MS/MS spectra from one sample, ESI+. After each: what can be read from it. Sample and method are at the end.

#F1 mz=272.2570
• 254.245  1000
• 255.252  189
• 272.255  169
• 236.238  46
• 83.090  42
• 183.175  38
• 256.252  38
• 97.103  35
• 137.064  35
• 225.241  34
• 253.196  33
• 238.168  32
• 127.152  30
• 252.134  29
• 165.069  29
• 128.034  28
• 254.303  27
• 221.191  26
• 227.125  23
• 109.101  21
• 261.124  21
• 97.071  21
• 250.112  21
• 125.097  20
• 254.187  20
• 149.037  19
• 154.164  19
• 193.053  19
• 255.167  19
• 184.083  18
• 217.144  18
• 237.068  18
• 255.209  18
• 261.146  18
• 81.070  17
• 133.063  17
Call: C16H34NO2+; most likely C16H33NO2 as [M+H]+. No structure assigned. A better scan would help confirm this. (p = 0.77). Elutes at 6.0 min.
Annotated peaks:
- 254.245 = C16H32NO+ loss of H2O
- 272.255 = C16H34NO2+ precursor

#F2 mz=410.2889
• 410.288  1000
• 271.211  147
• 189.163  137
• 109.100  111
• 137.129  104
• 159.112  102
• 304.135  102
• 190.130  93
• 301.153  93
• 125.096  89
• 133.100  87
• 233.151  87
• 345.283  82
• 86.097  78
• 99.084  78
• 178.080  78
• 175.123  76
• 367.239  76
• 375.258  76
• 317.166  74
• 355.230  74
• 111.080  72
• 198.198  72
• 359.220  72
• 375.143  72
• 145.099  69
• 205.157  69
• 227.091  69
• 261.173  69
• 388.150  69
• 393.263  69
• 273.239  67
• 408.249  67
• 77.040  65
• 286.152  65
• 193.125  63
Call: Best ion formula, uncertain: C23H40NO5+. A better scan would help confirm this. Elutes at 6.0 min.

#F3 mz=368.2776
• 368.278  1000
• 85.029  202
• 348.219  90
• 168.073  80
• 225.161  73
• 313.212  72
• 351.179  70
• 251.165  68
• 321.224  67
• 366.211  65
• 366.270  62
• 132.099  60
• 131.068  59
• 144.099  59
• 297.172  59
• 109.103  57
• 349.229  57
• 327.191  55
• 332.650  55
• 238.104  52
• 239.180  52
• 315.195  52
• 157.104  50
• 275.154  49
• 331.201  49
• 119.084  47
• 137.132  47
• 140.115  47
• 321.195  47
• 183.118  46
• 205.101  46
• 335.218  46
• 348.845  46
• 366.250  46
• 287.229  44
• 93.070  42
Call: Best ion formula, uncertain: C21H38NO4+. Elutes at 6.1 min.

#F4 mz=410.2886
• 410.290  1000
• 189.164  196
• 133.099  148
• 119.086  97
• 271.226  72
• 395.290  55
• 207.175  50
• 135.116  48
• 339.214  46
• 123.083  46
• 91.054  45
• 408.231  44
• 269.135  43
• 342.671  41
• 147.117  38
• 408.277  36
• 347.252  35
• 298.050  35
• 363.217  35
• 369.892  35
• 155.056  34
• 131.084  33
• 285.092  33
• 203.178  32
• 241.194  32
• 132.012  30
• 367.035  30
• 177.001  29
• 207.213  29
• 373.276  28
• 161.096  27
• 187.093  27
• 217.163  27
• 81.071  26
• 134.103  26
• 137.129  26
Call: Best ion formula, uncertain: C23H40NO5+. Elutes at 6.1 min.

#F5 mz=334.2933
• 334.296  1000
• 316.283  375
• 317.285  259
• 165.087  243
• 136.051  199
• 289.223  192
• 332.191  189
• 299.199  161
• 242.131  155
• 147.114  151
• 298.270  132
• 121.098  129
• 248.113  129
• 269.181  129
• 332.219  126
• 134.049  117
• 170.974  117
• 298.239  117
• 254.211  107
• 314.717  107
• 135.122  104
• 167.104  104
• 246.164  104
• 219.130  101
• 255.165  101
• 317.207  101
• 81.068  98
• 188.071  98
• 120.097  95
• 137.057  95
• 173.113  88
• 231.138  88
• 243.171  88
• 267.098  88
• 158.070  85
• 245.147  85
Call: Best ion formula, uncertain: C18H40NO4+. Elutes at 6.1 min.

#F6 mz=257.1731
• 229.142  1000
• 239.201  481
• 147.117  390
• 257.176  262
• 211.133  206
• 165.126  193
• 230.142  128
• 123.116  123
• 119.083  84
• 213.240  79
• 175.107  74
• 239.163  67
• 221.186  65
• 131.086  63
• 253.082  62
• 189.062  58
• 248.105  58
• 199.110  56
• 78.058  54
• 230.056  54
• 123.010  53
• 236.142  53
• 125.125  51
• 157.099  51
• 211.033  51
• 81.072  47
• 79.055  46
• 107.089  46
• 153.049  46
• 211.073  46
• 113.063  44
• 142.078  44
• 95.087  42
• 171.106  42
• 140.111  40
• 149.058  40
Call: Best ion formula, uncertain: C14H25O4+. (p = 0.75). Elutes at 6.1 min.
Ranked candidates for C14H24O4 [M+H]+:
- CCOC(=O)C1C(C)(CC(C)C)OC(=O)C1(C)C (0.07)
- ethyl 5-heptyl-2-oxooxolane-3-carboxylate, CCCCCCCC1CC(C(=O)OCC)C(=O)O1 (0.06)
- CCOC(=O)C1CCCC12OC(O)CCC2(C)C (0.05)
- 7-ethoxycarbonyl-2-ethylnon-4-enoic acid, CCOC(=O)C(CC)CC=CCC(CC)C(=O)O (0.04)
- other (0.78)
Annotated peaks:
- 79.055 = C6H7+
- 123.116 = C9H15+
- 131.086 = C10H11+
- 147.117 = C11H15+
- 157.099 = C12H13+
- 165.126 = C11H17O+ loss of C3H8O3
- 211.133 = C12H19O3+ loss of C2H6O
- 229.142 = C12H21O4+ loss of C2H4
- 239.163 = C14H23O3+ loss of H2O
- 257.176 = C14H25O4+ precursor

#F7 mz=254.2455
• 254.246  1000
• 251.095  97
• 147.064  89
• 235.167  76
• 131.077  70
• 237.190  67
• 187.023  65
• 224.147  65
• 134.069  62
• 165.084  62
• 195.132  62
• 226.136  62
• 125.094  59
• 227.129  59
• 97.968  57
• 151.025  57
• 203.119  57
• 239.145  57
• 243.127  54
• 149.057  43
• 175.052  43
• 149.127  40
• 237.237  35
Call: Best ion formula, uncertain: C16H32NO+. A better scan would help confirm this. Elutes at 6.0 min.

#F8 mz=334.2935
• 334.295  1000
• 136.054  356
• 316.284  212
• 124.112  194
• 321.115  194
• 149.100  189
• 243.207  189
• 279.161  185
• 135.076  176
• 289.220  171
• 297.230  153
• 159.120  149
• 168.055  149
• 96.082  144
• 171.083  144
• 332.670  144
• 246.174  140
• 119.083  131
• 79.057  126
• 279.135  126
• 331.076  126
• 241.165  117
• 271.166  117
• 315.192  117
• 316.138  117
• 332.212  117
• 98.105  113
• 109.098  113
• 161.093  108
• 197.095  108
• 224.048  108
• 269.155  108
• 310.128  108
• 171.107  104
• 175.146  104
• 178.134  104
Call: Best ion formula, uncertain: C18H40NO4+. A better scan would help confirm this. Much of the strong signal is not assigned to this ion. Elutes at 6.0 min.

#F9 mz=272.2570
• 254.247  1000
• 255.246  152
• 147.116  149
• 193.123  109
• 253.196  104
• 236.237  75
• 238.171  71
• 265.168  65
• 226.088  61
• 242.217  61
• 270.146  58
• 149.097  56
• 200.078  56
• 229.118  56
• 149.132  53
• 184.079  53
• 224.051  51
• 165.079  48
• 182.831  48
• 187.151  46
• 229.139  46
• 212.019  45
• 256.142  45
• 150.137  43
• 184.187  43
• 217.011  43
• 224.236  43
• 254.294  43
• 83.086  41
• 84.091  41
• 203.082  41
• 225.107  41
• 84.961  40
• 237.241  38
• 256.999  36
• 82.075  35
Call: C16H34NO2+; most likely C16H33NO2 as [M+H]+. No structure assigned. (p = 0.81). Elutes at 6.1 min.
Annotated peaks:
- 83.086 = C6H11+
- 147.116 = C11H15+
- 149.132 = C11H17+
- 224.236 = C15H30N+ loss of CH4O2
- 236.237 = C16H30N+ loss of 2 H2O
- 254.247 = C16H32NO+ loss of H2O

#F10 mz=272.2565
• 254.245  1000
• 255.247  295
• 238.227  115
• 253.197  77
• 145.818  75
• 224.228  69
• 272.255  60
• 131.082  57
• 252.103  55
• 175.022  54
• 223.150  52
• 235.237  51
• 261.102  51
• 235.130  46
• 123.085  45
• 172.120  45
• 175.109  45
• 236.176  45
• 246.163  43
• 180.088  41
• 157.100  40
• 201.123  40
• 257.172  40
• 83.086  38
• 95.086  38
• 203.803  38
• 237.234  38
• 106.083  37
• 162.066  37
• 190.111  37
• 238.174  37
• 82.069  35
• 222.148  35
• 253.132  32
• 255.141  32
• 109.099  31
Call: C16H34NO2+; most likely C16H33NO2 as [M+H]+. No structure assigned. (p = 0.83). Elutes at 6.0 min.
Annotated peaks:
- 254.245 = C16H32NO+ loss of H2O
- 272.255 = C16H34NO2+ precursor

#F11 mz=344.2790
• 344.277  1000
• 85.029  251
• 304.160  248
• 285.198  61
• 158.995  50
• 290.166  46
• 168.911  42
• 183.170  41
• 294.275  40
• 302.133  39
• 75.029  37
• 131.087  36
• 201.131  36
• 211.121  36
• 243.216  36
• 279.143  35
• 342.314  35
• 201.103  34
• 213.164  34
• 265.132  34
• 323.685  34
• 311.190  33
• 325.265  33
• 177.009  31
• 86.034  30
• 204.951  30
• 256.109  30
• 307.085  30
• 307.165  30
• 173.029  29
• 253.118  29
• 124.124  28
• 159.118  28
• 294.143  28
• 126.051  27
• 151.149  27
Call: Composition C19H38NO4+; not identified further. A better scan would help confirm this. Elutes at 6.1 min.

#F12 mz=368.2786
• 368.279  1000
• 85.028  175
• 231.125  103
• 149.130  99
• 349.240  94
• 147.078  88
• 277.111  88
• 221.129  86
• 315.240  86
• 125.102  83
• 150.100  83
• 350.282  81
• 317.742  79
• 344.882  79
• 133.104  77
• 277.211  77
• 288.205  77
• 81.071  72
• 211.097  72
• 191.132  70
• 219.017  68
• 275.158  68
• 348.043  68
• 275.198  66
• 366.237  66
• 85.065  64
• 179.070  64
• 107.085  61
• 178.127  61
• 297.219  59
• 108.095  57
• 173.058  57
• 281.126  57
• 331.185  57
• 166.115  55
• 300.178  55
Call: Best ion formula, uncertain: C21H38NO4+. Elutes at 6.1 min.

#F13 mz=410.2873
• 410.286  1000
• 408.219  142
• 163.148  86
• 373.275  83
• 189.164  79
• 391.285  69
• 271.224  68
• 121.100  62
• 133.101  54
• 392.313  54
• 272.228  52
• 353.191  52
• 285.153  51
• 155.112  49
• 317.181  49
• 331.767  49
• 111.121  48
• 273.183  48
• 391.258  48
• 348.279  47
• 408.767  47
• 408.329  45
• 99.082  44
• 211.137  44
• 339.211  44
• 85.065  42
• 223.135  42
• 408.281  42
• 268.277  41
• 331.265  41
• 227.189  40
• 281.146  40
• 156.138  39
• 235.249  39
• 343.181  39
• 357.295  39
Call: Best ion formula, uncertain: C23H40NO5+. Elutes at 6.1 min.

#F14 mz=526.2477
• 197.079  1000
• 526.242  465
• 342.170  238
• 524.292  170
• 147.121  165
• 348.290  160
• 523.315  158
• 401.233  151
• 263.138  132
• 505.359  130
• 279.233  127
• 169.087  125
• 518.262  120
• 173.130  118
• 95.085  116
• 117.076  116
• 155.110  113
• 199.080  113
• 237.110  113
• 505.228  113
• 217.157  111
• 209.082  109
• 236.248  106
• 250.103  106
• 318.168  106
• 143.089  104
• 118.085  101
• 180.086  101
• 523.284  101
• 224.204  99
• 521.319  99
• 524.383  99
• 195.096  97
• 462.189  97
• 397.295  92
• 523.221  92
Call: By mass alone: 118.085 C5H12NO2+, 95.085 C7H11+. Elutes at 6.0 min.

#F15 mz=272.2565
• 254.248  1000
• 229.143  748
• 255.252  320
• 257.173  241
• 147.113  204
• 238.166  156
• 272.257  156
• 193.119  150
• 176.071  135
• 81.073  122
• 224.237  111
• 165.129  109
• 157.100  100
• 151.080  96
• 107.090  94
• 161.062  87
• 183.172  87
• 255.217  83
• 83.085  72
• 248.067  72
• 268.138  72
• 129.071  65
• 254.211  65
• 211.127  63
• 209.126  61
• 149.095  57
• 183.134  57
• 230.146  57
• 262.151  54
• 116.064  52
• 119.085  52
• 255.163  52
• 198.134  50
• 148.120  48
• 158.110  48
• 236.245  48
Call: C16H34NO2+; most likely C16H33NO2 as [M+H]+. No structure assigned. Much of the strong signal is not assigned to this ion. Elutes at 6.1 min.

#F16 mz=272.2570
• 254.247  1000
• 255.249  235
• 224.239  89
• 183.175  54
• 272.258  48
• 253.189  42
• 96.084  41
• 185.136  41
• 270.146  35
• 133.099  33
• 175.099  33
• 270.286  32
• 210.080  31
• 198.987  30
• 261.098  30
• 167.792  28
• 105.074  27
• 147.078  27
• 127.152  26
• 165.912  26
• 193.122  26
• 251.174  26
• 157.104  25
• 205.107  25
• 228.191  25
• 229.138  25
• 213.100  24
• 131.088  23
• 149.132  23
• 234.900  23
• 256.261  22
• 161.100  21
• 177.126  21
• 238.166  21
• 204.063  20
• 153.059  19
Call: Composition C16H34NO2+; not identified further. A better scan would help confirm this. (p = 0.96). Elutes at 6.1 min.
Annotated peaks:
- 254.247 = C16H32NO+ loss of H2O
- 272.258 = C16H34NO2+ precursor

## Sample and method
Organism or sample type: Mus musculus
MS platform: maXis
Preparation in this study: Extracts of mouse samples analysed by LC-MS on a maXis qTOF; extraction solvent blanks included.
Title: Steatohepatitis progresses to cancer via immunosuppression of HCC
